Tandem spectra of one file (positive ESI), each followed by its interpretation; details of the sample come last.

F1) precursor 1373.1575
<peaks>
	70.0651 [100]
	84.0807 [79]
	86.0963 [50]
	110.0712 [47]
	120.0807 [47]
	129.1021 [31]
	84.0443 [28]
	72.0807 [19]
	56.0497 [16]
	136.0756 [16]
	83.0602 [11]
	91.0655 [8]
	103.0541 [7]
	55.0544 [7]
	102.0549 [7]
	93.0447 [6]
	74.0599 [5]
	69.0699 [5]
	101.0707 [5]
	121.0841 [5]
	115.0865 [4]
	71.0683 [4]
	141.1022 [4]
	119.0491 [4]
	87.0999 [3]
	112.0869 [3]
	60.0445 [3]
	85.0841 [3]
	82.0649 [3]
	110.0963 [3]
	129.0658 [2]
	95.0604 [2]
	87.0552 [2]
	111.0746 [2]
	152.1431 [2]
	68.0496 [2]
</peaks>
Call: Low-mass fragments fit 136.0756 C8H10NO+, 129.1021 C6H13N2O+, 110.0712 C5H8N3+, 103.0541 C8H7+, 102.0549 C4H8NO2+, 101.0707 C4H9N2O+, 93.0447 C5H5N2+, 86.0963 C5H12N+, 84.0807 C5H10N+, 84.0443 C4H6NO+, 83.0602 C4H7N2+, 74.0599 C3H8NO+, 72.0807 C4H10N+, 70.0651 C4H8N+, 69.0699 C5H9+, 56.0497 C3H6N+, 55.0544 C4H7+. Possible markers: 136.0756 (tyrosine immonium), 110.0712 (histidine immonium), 86.0963 (leucine or isoleucine immonium). Formula: undetermined. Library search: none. RT 324 s.

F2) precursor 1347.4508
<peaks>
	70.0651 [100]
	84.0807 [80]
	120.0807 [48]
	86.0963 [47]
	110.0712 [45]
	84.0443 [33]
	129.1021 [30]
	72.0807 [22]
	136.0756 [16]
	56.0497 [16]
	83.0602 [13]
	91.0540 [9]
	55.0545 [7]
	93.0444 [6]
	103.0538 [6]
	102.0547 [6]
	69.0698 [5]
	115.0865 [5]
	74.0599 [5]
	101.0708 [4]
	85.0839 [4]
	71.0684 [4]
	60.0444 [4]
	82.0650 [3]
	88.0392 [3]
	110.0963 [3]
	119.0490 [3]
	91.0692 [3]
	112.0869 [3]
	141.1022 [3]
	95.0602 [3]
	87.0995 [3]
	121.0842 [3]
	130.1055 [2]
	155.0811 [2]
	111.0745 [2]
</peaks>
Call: Low-mass fragments fit 136.0756 C8H10NO+, 129.1021 C6H13N2O+, 110.0712 C5H8N3+, 103.0538 C8H7+, 102.0547 C4H8NO2+, 93.0444 C5H5N2+, 91.0540 C7H7+, 86.0963 C5H12N+, 84.0807 C5H10N+, 84.0443 C4H6NO+, 83.0602 C4H7N2+, 72.0807 C4H10N+, 70.0651 C4H8N+, 69.0698 C5H9+, 56.0497 C3H6N+, 55.0545 C4H7+. Possible markers: 136.0756 (tyrosine immonium), 110.0712 (histidine immonium), 86.0963 (leucine or isoleucine immonium). Formula: undetermined. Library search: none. RT 325 s.

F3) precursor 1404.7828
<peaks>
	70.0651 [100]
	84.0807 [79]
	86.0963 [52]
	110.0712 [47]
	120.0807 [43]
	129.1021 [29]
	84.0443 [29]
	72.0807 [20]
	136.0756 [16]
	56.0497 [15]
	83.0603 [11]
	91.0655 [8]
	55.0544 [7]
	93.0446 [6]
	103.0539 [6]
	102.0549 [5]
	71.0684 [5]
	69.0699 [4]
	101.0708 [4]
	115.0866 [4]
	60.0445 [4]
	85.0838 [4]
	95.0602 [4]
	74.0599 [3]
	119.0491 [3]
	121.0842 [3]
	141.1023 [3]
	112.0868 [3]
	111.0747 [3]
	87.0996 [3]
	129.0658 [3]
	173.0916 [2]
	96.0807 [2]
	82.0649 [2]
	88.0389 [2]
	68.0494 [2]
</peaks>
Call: Low-mass fragments fit 136.0756 C8H10NO+, 129.1021 C6H13N2O+, 110.0712 C5H8N3+, 103.0539 C8H7+, 102.0549 C4H8NO2+, 93.0446 C5H5N2+, 86.0963 C5H12N+, 84.0807 C5H10N+, 84.0443 C4H6NO+, 83.0603 C4H7N2+, 72.0807 C4H10N+, 70.0651 C4H8N+, 56.0497 C3H6N+, 55.0544 C4H7+. Possible markers: 136.0756 (tyrosine immonium), 110.0712 (histidine immonium), 86.0963 (leucine or isoleucine immonium). Formula: undetermined. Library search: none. RT 325 s.

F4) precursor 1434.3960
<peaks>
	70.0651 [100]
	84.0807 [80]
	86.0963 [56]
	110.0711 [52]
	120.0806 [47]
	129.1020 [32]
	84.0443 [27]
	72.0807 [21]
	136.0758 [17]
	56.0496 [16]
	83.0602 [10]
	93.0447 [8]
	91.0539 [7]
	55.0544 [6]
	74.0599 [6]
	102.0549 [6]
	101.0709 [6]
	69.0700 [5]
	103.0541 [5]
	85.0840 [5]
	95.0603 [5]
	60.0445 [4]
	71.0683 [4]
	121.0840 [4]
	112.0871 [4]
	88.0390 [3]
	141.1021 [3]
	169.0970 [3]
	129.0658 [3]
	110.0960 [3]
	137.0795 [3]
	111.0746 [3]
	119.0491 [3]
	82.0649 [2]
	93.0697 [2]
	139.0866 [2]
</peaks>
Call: Low-mass fragments fit 136.0758 C8H10NO+, 129.1020 C6H13N2O+, 110.0711 C5H8N3+, 103.0541 C8H7+, 102.0549 C4H8NO2+, 101.0709 C4H9N2O+, 95.0603 C5H7N2+, 93.0447 C5H5N2+, 91.0539 C7H7+, 86.0963 C5H12N+, 84.0807 C5H10N+, 84.0443 C4H6NO+, 83.0602 C4H7N2+, 74.0599 C3H8NO+, 72.0807 C4H10N+, 70.0651 C4H8N+, 69.0700 C5H9+, 56.0496 C3H6N+, 55.0544 C4H7+. Possible markers: 136.0758 (tyrosine immonium), 110.0711 (histidine immonium), 86.0963 (leucine or isoleucine immonium). Formula: undetermined. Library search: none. RT 325 s.

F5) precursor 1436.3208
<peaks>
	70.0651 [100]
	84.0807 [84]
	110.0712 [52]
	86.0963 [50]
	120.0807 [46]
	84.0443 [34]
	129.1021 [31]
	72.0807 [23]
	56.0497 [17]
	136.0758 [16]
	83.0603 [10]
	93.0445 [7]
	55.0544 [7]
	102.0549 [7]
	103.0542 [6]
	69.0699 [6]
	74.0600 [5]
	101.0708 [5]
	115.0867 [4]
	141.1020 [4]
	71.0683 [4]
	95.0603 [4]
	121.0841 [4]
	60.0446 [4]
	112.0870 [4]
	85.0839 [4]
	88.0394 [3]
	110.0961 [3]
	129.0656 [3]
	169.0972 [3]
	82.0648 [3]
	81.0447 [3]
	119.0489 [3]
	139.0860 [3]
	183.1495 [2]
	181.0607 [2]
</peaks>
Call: Low-mass fragments fit 136.0758 C8H10NO+, 129.1021 C6H13N2O+, 110.0712 C5H8N3+, 103.0542 C8H7+, 102.0549 C4H8NO2+, 93.0445 C5H5N2+, 86.0963 C5H12N+, 84.0807 C5H10N+, 84.0443 C4H6NO+, 83.0603 C4H7N2+, 74.0600 C3H8NO+, 72.0807 C4H10N+, 70.0651 C4H8N+, 69.0699 C5H9+, 56.0497 C3H6N+, 55.0544 C4H7+. Possible markers: 136.0758 (tyrosine immonium), 110.0712 (histidine immonium), 86.0963 (leucine or isoleucine immonium). Formula: undetermined. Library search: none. RT 325 s.

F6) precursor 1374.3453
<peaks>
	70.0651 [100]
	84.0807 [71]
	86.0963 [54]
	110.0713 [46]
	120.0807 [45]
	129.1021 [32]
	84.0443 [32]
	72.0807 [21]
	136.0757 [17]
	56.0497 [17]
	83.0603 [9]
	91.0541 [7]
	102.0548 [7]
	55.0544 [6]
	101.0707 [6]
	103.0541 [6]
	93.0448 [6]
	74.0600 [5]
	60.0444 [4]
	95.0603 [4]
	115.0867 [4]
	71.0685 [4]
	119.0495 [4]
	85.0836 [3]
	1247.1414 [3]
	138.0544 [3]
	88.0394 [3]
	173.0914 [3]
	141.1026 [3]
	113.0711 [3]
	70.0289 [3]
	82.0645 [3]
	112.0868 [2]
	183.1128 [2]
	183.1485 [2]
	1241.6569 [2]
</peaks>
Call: Low-mass fragments fit 136.0757 C8H10NO+, 129.1021 C6H13N2O+, 110.0713 C5H8N3+, 103.0541 C8H7+, 102.0548 C4H8NO2+, 101.0707 C4H9N2O+, 93.0448 C5H5N2+, 91.0541 C7H7+, 86.0963 C5H12N+, 84.0807 C5H10N+, 84.0443 C4H6NO+, 83.0603 C4H7N2+, 74.0600 C3H8NO+, 72.0807 C4H10N+, 70.0651 C4H8N+, 56.0497 C3H6N+, 55.0544 C4H7+. Possible markers: 136.0757 (tyrosine immonium), 110.0713 (histidine immonium), 86.0963 (leucine or isoleucine immonium). Formula: undetermined. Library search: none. RT 325 s.

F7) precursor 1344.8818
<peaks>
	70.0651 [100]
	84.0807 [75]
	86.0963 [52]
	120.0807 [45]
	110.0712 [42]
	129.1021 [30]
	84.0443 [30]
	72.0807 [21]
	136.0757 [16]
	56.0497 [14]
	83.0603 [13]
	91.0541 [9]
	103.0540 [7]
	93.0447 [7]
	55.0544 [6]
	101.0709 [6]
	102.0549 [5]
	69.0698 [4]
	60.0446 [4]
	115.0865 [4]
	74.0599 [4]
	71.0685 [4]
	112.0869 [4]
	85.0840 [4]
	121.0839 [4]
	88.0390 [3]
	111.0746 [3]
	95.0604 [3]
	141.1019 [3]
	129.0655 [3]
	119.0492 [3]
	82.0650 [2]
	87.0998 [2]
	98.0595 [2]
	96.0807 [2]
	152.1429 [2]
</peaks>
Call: Low-mass fragments fit 136.0757 C8H10NO+, 129.1021 C6H13N2O+, 110.0712 C5H8N3+, 103.0540 C8H7+, 101.0709 C4H9N2O+, 93.0447 C5H5N2+, 91.0541 C7H7+, 86.0963 C5H12N+, 84.0807 C5H10N+, 84.0443 C4H6NO+, 83.0603 C4H7N2+, 72.0807 C4H10N+, 70.0651 C4H8N+, 56.0497 C3H6N+, 55.0544 C4H7+. Possible markers: 136.0757 (tyrosine immonium), 110.0712 (histidine immonium), 86.0963 (leucine or isoleucine immonium). Formula: undetermined. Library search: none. RT 326 s.

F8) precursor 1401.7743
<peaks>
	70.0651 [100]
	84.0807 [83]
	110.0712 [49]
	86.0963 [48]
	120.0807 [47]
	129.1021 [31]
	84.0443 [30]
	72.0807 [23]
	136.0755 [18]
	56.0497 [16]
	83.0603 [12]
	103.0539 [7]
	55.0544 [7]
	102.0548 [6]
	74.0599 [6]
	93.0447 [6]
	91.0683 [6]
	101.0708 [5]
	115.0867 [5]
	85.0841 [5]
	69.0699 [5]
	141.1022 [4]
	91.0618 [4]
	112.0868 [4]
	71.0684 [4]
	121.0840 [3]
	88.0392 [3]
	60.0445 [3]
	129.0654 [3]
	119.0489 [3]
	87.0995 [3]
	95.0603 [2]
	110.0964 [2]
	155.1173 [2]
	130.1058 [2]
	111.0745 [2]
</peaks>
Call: Low-mass fragments fit 136.0755 C8H10NO+, 129.1021 C6H13N2O+, 115.0867 C5H11N2O+, 110.0712 C5H8N3+, 103.0539 C8H7+, 102.0548 C4H8NO2+, 101.0708 C4H9N2O+, 93.0447 C5H5N2+, 86.0963 C5H12N+, 84.0807 C5H10N+, 84.0443 C4H6NO+, 83.0603 C4H7N2+, 74.0599 C3H8NO+, 72.0807 C4H10N+, 70.0651 C4H8N+, 56.0497 C3H6N+, 55.0544 C4H7+. Possible markers: 136.0755 (tyrosine immonium), 110.0712 (histidine immonium), 86.0963 (leucine or isoleucine immonium). Formula: undetermined. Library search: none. RT 326 s.

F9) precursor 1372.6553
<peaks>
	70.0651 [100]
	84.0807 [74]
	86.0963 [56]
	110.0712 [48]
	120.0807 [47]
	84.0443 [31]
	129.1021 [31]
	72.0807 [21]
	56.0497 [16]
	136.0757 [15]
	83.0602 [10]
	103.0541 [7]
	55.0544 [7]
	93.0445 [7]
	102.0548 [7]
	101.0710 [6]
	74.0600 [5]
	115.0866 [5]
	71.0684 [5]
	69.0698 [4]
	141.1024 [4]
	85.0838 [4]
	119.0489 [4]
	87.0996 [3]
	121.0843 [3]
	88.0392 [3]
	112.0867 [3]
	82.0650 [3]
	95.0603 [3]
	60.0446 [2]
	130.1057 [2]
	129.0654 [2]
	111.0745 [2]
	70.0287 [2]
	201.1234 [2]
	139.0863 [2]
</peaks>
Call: Low-mass fragments fit 136.0757 C8H10NO+, 129.1021 C6H13N2O+, 110.0712 C5H8N3+, 103.0541 C8H7+, 102.0548 C4H8NO2+, 101.0710 C4H9N2O+, 93.0445 C5H5N2+, 86.0963 C5H12N+, 84.0807 C5H10N+, 84.0443 C4H6NO+, 83.0602 C4H7N2+, 72.0807 C4H10N+, 70.0651 C4H8N+, 56.0497 C3H6N+, 55.0544 C4H7+. Possible markers: 110.0712 (histidine immonium), 86.0963 (leucine or isoleucine immonium), 84.0807 (lysine or pipecolate immonium). Formula: undetermined. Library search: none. RT 326 s.

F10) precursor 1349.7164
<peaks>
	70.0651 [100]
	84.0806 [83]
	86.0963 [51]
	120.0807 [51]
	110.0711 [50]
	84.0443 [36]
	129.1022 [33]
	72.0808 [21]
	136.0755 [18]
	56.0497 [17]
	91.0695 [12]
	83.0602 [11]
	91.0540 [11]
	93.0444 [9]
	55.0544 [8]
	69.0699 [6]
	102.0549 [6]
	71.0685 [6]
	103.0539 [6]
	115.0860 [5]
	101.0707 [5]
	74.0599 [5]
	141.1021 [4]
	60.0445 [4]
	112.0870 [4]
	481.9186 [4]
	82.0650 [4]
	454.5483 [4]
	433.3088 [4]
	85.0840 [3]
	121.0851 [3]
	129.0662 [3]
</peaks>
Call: Low-mass fragments fit 136.0755 C8H10NO+, 129.1022 C6H13N2O+, 115.0860 C5H11N2O+, 110.0711 C5H8N3+, 103.0539 C8H7+, 102.0549 C4H8NO2+, 93.0444 C5H5N2+, 91.0540 C7H7+, 86.0963 C5H12N+, 84.0806 C5H10N+, 84.0443 C4H6NO+, 83.0602 C4H7N2+, 72.0808 C4H10N+, 70.0651 C4H8N+, 69.0699 C5H9+, 56.0497 C3H6N+, 55.0544 C4H7+. Possible markers: 136.0755 (tyrosine immonium), 110.0711 (histidine immonium), 86.0963 (leucine or isoleucine immonium). Formula: undetermined. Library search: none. RT 326 s.

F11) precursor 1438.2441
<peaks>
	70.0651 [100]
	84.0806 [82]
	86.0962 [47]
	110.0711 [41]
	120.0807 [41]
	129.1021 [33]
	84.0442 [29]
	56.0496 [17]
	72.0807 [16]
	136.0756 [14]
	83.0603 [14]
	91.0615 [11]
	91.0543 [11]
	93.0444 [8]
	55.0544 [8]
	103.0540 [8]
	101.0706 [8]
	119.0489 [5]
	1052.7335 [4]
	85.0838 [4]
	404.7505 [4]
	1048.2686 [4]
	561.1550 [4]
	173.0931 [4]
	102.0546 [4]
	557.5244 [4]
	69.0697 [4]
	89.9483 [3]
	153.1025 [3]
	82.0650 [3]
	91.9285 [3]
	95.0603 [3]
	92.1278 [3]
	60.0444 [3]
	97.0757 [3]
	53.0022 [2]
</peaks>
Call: Low-mass fragments fit 136.0756 C8H10NO+, 129.1021 C6H13N2O+, 110.0711 C5H8N3+, 103.0540 C8H7+, 101.0706 C4H9N2O+, 93.0444 C5H5N2+, 91.0543 C7H7+, 86.0962 C5H12N+, 84.0806 C5H10N+, 84.0442 C4H6NO+, 83.0603 C4H7N2+, 72.0807 C4H10N+, 70.0651 C4H8N+, 56.0496 C3H6N+, 55.0544 C4H7+. Possible markers: 110.0711 (histidine immonium), 86.0962 (leucine or isoleucine immonium), 84.0806 (lysine or pipecolate immonium). Formula: undetermined. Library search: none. RT 326 s.

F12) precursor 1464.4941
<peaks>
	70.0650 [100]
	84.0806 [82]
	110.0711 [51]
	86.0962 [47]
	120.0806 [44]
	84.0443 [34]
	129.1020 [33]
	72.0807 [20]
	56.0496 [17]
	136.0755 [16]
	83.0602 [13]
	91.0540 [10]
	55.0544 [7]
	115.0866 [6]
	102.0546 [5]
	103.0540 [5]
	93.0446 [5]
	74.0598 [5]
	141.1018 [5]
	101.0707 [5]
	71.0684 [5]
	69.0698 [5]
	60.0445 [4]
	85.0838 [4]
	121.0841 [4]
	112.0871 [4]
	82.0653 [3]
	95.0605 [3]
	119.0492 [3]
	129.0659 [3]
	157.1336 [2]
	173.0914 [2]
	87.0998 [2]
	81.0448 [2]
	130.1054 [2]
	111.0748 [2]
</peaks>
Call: Low-mass fragments fit 141.1018 C7H13N2O+, 136.0755 C8H10NO+, 129.1020 C6H13N2O+, 115.0866 C5H11N2O+, 110.0711 C5H8N3+, 103.0540 C8H7+, 102.0546 C4H8NO2+, 93.0446 C5H5N2+, 91.0540 C7H7+, 86.0962 C5H12N+, 84.0806 C5H10N+, 84.0443 C4H6NO+, 83.0602 C4H7N2+, 74.0598 C3H8NO+, 72.0807 C4H10N+, 70.0650 C4H8N+, 56.0496 C3H6N+, 55.0544 C4H7+. Possible markers: 136.0755 (tyrosine immonium), 110.0711 (histidine immonium), 86.0962 (leucine or isoleucine immonium). Formula: undetermined. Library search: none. RT 326 s.

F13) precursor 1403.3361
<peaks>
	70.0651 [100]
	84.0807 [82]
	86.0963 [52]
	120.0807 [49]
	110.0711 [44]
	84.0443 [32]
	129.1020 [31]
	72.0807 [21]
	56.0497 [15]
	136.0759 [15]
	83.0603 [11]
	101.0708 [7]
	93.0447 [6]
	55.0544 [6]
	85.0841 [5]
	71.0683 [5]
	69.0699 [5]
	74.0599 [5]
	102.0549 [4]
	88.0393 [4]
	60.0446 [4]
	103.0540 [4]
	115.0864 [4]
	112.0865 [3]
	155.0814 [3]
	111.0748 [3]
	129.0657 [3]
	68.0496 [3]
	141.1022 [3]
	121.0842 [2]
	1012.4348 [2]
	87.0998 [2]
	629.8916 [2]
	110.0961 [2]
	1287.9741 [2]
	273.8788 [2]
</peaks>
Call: Low-mass fragments fit 136.0759 C8H10NO+, 129.1020 C6H13N2O+, 110.0711 C5H8N3+, 101.0708 C4H9N2O+, 93.0447 C5H5N2+, 86.0963 C5H12N+, 84.0807 C5H10N+, 84.0443 C4H6NO+, 83.0603 C4H7N2+, 72.0807 C4H10N+, 70.0651 C4H8N+, 56.0497 C3H6N+, 55.0544 C4H7+. Possible markers: 136.0759 (tyrosine immonium), 110.0711 (histidine immonium), 86.0963 (leucine or isoleucine immonium). Formula: undetermined. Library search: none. RT 326 s.

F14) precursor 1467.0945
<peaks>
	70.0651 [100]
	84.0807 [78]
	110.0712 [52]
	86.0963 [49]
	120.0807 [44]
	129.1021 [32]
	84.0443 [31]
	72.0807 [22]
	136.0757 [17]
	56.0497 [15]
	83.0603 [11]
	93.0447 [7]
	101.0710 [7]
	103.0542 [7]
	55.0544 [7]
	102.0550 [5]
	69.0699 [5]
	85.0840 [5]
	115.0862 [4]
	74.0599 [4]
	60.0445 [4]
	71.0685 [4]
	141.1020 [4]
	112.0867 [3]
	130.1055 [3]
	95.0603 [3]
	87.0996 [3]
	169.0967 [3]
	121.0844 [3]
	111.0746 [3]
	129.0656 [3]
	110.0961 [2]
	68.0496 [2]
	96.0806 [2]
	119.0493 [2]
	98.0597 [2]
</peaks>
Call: Low-mass fragments fit 136.0757 C8H10NO+, 129.1021 C6H13N2O+, 110.0712 C5H8N3+, 103.0542 C8H7+, 102.0550 C4H8NO2+, 101.0710 C4H9N2O+, 93.0447 C5H5N2+, 86.0963 C5H12N+, 84.0807 C5H10N+, 84.0443 C4H6NO+, 83.0603 C4H7N2+, 72.0807 C4H10N+, 70.0651 C4H8N+, 56.0497 C3H6N+, 55.0544 C4H7+. Possible markers: 136.0757 (tyrosine immonium), 110.0712 (histidine immonium), 86.0963 (leucine or isoleucine immonium). Formula: undetermined. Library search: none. RT 327 s.

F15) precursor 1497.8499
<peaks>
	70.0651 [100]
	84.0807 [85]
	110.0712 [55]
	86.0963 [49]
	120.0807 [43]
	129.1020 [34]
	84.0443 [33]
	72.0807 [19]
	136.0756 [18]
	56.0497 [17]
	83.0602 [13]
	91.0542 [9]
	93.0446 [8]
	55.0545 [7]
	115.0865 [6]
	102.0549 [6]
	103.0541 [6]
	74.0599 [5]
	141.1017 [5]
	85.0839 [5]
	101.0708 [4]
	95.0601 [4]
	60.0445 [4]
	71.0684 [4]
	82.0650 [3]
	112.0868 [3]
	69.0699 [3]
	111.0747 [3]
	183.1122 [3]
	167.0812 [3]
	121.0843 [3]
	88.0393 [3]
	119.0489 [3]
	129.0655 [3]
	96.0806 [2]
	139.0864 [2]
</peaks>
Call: Low-mass fragments fit 141.1017 C7H13N2O+, 136.0756 C8H10NO+, 129.1020 C6H13N2O+, 115.0865 C5H11N2O+, 110.0712 C5H8N3+, 103.0541 C8H7+, 102.0549 C4H8NO2+, 93.0446 C5H5N2+, 91.0542 C7H7+, 86.0963 C5H12N+, 84.0807 C5H10N+, 84.0443 C4H6NO+, 83.0602 C4H7N2+, 74.0599 C3H8NO+, 72.0807 C4H10N+, 70.0651 C4H8N+, 56.0497 C3H6N+, 55.0545 C4H7+. Possible markers: 136.0756 (tyrosine immonium), 110.0712 (histidine immonium), 86.0963 (leucine or isoleucine immonium). Formula: undetermined. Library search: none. RT 327 s.

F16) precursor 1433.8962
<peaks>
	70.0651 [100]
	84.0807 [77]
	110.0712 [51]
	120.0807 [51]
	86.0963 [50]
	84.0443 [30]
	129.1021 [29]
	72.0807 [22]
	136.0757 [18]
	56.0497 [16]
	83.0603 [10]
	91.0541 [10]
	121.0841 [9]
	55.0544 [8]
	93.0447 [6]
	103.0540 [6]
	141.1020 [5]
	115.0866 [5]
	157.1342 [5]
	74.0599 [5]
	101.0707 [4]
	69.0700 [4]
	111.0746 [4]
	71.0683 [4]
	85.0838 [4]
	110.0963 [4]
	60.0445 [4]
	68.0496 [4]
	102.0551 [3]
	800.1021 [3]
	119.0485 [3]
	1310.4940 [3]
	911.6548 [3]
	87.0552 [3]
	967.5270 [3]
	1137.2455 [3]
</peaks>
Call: Low-mass fragments fit 141.1020 C7H13N2O+, 136.0757 C8H10NO+, 129.1021 C6H13N2O+, 110.0712 C5H8N3+, 103.0540 C8H7+, 93.0447 C5H5N2+, 91.0541 C7H7+, 86.0963 C5H12N+, 84.0807 C5H10N+, 84.0443 C4H6NO+, 83.0603 C4H7N2+, 72.0807 C4H10N+, 70.0651 C4H8N+, 56.0497 C3H6N+, 55.0544 C4H7+. Possible markers: 136.0757 (tyrosine immonium), 110.0712 (histidine immonium), 86.0963 (leucine or isoleucine immonium). Formula: undetermined. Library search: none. RT 328 s.

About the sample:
Species: Mus musculus
Mass spectrometer: Q Exactive
Sample: material: blood serum; genotype: wild type; extract: 70% methanol
Project: BAAT knockout mouse metabolome
Tags: Mouse, bile acid, BAAT
Repository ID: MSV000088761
